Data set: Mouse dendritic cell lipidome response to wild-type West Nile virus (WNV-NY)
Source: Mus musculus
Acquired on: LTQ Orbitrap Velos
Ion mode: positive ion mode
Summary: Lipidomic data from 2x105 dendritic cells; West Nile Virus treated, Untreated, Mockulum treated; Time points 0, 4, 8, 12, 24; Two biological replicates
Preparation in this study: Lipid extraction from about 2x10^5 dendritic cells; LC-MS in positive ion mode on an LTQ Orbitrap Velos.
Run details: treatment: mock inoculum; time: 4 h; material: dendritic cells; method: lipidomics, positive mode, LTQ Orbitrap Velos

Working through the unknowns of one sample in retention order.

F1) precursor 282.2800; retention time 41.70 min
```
95.086  0.057 "C7H11+"
97.102  0.102 "C7H13+"
100.077  0.046 "C5H10NO+"
109.102  0.052 "C8H13+"
111.081  0.037 "C7H11O+"
111.118  0.072 "C8H15+"
114.092  0.083 "C6H12NO+"
121.102  0.041 "C9H13+"
128.108  0.067 "C7H14NO+"
135.118  0.067 "C10H15+"
142.124  0.053 "C8H16NO+"
149.134  0.062 "C11H17+"
156.140  0.037 "C9H18NO+"
163.149  0.046
170.155  0.037 "C10H20NO+"
247.244  0.224 "C18H31+ (H2O + NH3 lost)"
265.255  0.210 "C18H33O+ (NH3 lost)"
282.281  1.000 "C18H36NO+ (precursor)"
```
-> A weak lead: FA 18:1 amide, C18H35NO, [M+H]+. Confidence 0.53.

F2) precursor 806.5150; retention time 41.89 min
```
152.008  0.561 "C3H3N3NaO3+"
184.075  0.271 "C10H11NNaO+"
219.176  0.427 "C15H23O+"
241.158  0.317 "C15H22NaO+"
370.176  0.913 "C18H25N3NaO4+"
588.345  0.330 "C33H47N3NaO5+"
806.513  1.000 "C48H69N3NaO6+ (precursor)"
```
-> [M+Na]+ of C48H69N3O6; a weak lead is CC(C)Cc1cc(Cn2c(=O)n(Cc3cc(CC(C)C)c(O)c(C(C)(C)C)c3)c(=O)n(Cc3cc(CC(C)C)c(O)c(C(C)(C)C)c3)c2=O)cc(C(C)(C)C)c1O or something close to it. Likely class: Benzene and substituted derivatives. Confidence 0.50.
Possible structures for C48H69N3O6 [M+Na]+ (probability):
  0.30 Irganox 3114, CC(C)(C)c1cc(Cn2c(=O)n(Cc3cc(C(C)(C)C)c(O)c(C(C)(C)C)c3)c(=O)n(Cc3cc(C(C)(C)C)c(O)c(C(C)(C)C)c3)c2=O)cc(C(C)(C)C)c1O
  0.03 CC(C)Cc1cc(Cn2c(=O)n(Cc3cc(CC(C)C)c(O)c(C(C)(C)C)c3)c(=O)n(Cc3cc(CC(C)C)c(O)c(C(C)(C)C)c3)c2=O)cc(C(C)(C)C)c1O
  0.67 other

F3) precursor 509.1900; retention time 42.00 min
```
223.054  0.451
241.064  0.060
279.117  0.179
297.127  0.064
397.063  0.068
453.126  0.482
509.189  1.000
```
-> Likely metal adduct ion. Confidence 0.66.

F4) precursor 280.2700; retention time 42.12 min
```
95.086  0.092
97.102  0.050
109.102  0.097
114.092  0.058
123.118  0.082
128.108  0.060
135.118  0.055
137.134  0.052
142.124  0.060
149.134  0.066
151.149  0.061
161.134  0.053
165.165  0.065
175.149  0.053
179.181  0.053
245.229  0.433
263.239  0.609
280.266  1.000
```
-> No annotation.

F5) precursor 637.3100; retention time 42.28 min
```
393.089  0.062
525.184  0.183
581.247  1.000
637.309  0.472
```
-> Neutral losses: C4H8 to 581.247. Candidate ion formulas, none certain: C29H49O15+, score 0.13.

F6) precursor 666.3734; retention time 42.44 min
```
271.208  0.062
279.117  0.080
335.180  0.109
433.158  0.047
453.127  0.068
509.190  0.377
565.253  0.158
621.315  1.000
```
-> Neutral losses: C2H7N to 621.315. Candidate ion formulas, none certain: C29H57NNaO14+, score 0.17.

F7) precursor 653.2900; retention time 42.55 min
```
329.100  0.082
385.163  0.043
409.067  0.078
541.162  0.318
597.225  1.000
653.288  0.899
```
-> Neutral losses: C4H8 to 597.225. Candidate ion formulas, none certain: C29H49O14S+, score 0.39.

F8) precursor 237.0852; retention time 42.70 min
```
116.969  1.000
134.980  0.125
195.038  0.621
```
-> Probably not a sample metabolite as such: calcium adduct ion, CaC8H21O3S+. Confidence 0.93.

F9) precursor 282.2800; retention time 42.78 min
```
95.086  0.039 "C7H11+"
97.102  0.064 "C7H13+"
100.077  0.032 "C5H10NO+"
109.102  0.036 "C8H13+"
111.118  0.053 "C8H15+"
114.092  0.054 "C6H12NO+"
121.102  0.030 "C9H13+"
123.118  0.025 "C9H15+"
128.108  0.051 "C7H14NO+"
135.118  0.047 "C10H15+"
142.124  0.039 "C8H16NO+"
149.134  0.047 "C11H17+"
156.140  0.031 "C9H18NO+"
163.150  0.030
170.155  0.028 "C10H20NO+"
247.244  0.207 "C18H31+ (H2O + NH3 lost)"
265.255  0.231 "C18H33O+ (NH3 lost)"
282.281  1.000 "C18H36NO+ (precursor)"
```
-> A weak lead: FA 18:1 amide, C18H35NO, [M+H]+. Confidence 0.53.

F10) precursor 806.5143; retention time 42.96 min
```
241.108  0.113 "C12H17O5+"
370.161  0.518 "C28H20N+"
371.216  0.087 "C25H27N2O+"
588.421  1.000
589.410  0.272 "C42H53O2+"
```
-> Ion C48H69N3NaO6+, likely [M+Na]+ of C48H69N3O6; structure open. A better scan would help confirm this. Confidence 0.75.
Possible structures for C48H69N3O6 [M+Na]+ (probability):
  0.30 Irganox 3114, CC(C)(C)c1cc(Cn2c(=O)n(Cc3cc(C(C)(C)C)c(O)c(C(C)(C)C)c3)c(=O)n(Cc3cc(C(C)(C)C)c(O)c(C(C)(C)C)c3)c2=O)cc(C(C)(C)C)c1O
  0.70 other

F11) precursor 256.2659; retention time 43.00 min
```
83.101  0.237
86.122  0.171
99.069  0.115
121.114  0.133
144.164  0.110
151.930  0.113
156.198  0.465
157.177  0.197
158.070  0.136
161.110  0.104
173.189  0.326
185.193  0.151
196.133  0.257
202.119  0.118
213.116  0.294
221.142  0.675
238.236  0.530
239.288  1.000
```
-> Tentative composition C16H34NO+. A better scan would help confirm this. Much of the strong signal is not assigned to this ion.

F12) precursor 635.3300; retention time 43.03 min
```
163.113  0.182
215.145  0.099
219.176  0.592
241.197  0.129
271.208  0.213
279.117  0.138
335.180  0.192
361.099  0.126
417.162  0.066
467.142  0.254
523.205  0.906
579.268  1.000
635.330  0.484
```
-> Neutral losses: C4H8 to 579.268. Small ions: 163.113 C11H15O+.

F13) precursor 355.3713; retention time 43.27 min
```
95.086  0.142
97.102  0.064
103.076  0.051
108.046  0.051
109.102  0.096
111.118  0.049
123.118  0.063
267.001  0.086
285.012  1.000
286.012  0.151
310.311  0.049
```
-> Likely siloxane background ion. Confidence 0.95.

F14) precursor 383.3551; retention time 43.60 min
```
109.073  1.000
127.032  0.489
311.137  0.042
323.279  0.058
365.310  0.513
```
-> Ion formula C24H47O3+; adduct and structure open. A better scan would help confirm this. Much of the strong signal is not assigned to this ion.

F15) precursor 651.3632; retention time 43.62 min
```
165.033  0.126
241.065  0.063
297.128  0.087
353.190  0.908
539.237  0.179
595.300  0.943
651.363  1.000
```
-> Neutral losses: C4H8 to 595.300. Candidate ion formulas, none certain: C35H57O7P2+, score 0.68. If right, neutral C35H56O7P2, [M+H]+. Assuming C35H57O7P2+: peaks explained: 595.300 C31H49O7P2+, 539.237 C27H41O7P2+, 353.190 C19H30O4P+, 297.128 C15H22O4P+, 241.065 C11H14O4P+, 165.033 C5H10O4P+.

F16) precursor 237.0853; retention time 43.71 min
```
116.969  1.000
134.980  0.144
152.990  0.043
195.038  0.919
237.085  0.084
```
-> Probably not a sample metabolite as such: calcium adduct ion, CaC8H21O3S+. Confidence 0.93.

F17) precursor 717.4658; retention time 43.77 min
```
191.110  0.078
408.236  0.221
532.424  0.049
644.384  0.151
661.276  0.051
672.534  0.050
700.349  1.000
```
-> Tentative composition C42H61N4O6+. Another ion of the same compound would help confirm this. Much of the strong signal is not assigned to this ion.

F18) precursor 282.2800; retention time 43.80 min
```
95.086  0.043 "C7H11+"
97.102  0.069 "C7H13+"
100.077  0.028 "C5H10NO+"
109.102  0.041 "C8H13+"
111.118  0.050 "C8H15+"
114.092  0.059 "C6H12NO+"
121.102  0.030 "C9H13+"
123.118  0.025 "C9H15+"
128.108  0.050 "C7H14NO+"
135.118  0.050 "C10H15+"
142.124  0.041 "C8H16NO+"
149.134  0.048 "C11H17+"
156.140  0.031 "C9H18NO+"
163.150  0.037
170.155  0.026 "C10H20NO+"
247.244  0.219 "C18H31+ (H2O + NH3 lost)"
265.255  0.236 "C18H33O+ (NH3 lost)"
282.281  1.000 "C18H36NO+ (precursor)"
```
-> A weak lead: FA 18:1 amide, C18H35NO, [M+H]+. Confidence 0.53.

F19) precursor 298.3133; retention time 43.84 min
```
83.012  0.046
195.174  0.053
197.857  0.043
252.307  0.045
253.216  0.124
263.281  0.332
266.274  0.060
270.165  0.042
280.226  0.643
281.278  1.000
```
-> Tentative composition C19H40NO+.

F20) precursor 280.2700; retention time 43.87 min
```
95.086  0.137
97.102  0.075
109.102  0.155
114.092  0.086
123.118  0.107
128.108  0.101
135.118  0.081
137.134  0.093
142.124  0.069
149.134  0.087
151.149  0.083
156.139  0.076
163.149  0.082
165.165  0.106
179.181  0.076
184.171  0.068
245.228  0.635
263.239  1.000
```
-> No annotation.

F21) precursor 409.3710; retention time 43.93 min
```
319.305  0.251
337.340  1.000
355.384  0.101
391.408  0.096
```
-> Ion formula C26H49O3+; adduct and structure open. A better scan would help confirm this. Much of the strong signal is not assigned to this ion.

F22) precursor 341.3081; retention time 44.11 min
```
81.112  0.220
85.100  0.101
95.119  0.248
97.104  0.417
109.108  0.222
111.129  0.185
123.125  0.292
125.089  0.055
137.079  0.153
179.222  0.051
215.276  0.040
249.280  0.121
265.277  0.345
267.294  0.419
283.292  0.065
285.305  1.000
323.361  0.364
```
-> Ion formula C21H41O3+; adduct and structure open. A better scan would help confirm this. Much of the strong signal is not assigned to this ion.

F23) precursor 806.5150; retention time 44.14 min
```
152.008  0.680 "C3H3N3NaO3+"
184.075  0.054 "C10H11NNaO+"
219.176  0.555 "C15H23O+"
241.158  0.411 "C15H22NaO+"
370.177  0.976 "C18H25N3NaO4+"
588.346  0.408 "C33H47N3NaO5+"
806.513  1.000 "C48H69N3NaO6+ (precursor)"
```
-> [M+Na]+ of C48H69N3O6; a weak lead is CC(C)Cc1cc(Cn2c(=O)n(Cc3cc(CC(C)C)c(O)c(C(C)(C)C)c3)c(=O)n(Cc3cc(CC(C)C)c(O)c(C(C)(C)C)c3)c2=O)cc(C(C)(C)C)c1O or something close to it. Likely class: Benzene and substituted derivatives. Confidence 0.51.
Possible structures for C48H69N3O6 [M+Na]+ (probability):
  0.30 Irganox 3114, CC(C)(C)c1cc(Cn2c(=O)n(Cc3cc(C(C)(C)C)c(O)c(C(C)(C)C)c3)c(=O)n(Cc3cc(C(C)(C)C)c(O)c(C(C)(C)C)c3)c2=O)cc(C(C)(C)C)c1O
  0.03 CC(C)Cc1cc(Cn2c(=O)n(Cc3cc(CC(C)C)c(O)c(C(C)(C)C)c3)c(=O)n(Cc3cc(CC(C)C)c(O)c(C(C)(C)C)c3)c2=O)cc(C(C)(C)C)c1O
  0.67 other

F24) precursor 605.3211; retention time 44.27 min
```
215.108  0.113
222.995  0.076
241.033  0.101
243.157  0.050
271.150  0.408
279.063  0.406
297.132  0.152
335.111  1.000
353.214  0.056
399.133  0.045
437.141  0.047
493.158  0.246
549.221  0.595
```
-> Ion formula C33H51O6P2+; adduct and structure open. A better scan would help confirm this. Much of the strong signal is not assigned to this ion.

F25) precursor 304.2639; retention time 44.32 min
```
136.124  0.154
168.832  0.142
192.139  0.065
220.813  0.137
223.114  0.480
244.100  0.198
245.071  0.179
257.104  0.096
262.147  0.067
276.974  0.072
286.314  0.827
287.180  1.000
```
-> Ion formula C18H35NNaO+; adduct and structure open. Another ion of the same compound would help confirm this.
